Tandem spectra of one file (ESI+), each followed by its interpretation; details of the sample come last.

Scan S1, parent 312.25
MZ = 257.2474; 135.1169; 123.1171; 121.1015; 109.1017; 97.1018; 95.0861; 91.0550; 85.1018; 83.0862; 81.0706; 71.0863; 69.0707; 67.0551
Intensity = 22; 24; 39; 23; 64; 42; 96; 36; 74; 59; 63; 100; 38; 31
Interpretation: By mass alone: 109.1017 C8H13+, 97.1018 C7H13+, 95.0861 C7H11+, 91.0550 C7H7+, 85.1018 C6H13+, 83.0862 C6H11+, 81.0706 C6H9+, 71.0863 C5H11+, 69.0707 C5H9+, 67.0551 C5H7+. Possible markers: 91.0550 (benzyl or tropylium). It comes off at 2101 s.

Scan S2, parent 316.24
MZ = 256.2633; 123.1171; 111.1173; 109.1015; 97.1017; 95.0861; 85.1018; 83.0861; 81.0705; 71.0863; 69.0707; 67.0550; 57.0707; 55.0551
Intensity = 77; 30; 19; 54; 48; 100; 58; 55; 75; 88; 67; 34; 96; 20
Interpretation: By mass alone: 123.1171 C9H15+, 111.1173 C8H15+, 109.1015 C8H13+, 97.1017 C7H13+, 95.0861 C7H11+, 85.1018 C6H13+, 83.0861 C6H11+, 81.0705 C6H9+, 71.0863 C5H11+, 69.0707 C5H9+, 67.0550 C5H7+, 57.0707 C4H9+. It comes off at 2101 s.

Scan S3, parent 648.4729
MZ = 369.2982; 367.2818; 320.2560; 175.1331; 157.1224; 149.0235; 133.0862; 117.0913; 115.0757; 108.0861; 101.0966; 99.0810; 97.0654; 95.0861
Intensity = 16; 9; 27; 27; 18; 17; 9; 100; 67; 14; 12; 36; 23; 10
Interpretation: By mass alone: 117.0913 C6H13O2+, 115.0757 C6H11O2+, 101.0966 C6H13O+, 99.0810 C6H11O+, 97.0654 C6H9O+, 95.0861 C7H11+. It comes off at 2102 s.

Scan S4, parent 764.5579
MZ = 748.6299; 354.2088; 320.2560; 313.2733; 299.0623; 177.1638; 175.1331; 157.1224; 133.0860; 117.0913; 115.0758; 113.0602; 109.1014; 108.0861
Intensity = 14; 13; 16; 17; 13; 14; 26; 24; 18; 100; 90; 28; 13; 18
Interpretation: By mass alone: 117.0913 C6H13O2+, 115.0758 C6H11O2+, 113.0602 C6H9O2+, 109.1014 C8H13+. It comes off at 2102 s.

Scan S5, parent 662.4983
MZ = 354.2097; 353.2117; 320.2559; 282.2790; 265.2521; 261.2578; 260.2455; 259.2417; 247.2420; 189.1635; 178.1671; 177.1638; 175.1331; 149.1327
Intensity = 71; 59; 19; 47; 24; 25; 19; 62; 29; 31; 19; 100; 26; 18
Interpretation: By mass alone: 149.1327 C11H17+. It comes off at 2103 s.

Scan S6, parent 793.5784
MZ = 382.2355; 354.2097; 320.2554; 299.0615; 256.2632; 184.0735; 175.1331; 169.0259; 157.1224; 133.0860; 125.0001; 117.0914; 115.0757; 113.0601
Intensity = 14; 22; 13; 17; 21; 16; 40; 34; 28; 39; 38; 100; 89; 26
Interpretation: By mass alone: 117.0914 C6H13O2+, 115.0757 C6H11O2+, 113.0601 C6H9O2+. It comes off at 2104 s.

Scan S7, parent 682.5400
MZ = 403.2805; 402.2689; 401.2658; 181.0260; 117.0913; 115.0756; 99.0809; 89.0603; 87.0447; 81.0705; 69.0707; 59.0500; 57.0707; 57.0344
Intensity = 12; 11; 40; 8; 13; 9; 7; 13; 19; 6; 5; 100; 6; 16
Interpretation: By mass alone: 117.0913 C6H13O2+, 115.0756 C6H11O2+, 99.0809 C6H11O+, 89.0603 C4H9O2+, 87.0447 C4H7O2+, 81.0705 C6H9+, 69.0707 C5H9+, 59.0500 C3H7O+. It comes off at 2104 s.

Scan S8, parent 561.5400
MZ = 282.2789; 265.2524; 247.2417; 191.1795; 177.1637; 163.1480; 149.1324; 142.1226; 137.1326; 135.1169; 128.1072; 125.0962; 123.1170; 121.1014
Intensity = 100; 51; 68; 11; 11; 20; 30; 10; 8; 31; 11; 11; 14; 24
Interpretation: By mass alone: 137.1326 C10H17+, 135.1169 C10H15+, 128.1072 C7H14NO+, 123.1170 C9H15+, 121.1014 C9H13+. It comes off at 2105 s.

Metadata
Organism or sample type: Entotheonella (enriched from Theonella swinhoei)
Instrument: Q Exactive
Preparation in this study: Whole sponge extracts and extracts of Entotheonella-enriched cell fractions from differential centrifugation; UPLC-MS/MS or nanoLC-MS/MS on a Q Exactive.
Study design: Extracts of the marine sponge Theonella swinhoei (yellow chemotype) were compared with extracts of Entotheonella-enriched cell fractions obtained by differential centrifugation. The aim was to show which sponge natural products are associated with the Entotheonella symbiont.
Dataset: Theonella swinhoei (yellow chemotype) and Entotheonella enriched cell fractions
